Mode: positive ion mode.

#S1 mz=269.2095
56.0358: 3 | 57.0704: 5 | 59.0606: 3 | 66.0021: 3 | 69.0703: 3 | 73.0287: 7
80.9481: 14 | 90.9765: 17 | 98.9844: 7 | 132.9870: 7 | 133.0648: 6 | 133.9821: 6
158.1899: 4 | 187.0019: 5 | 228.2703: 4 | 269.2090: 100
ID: Ion formula probably C16H29O3+. A better scan would help confirm this. Eluted at 250 s.

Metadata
Acquired on: Q Exactive
Run type: blank
Method: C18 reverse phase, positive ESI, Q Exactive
Keywords: SEED, untargeted metabolomics, fecal
Accession: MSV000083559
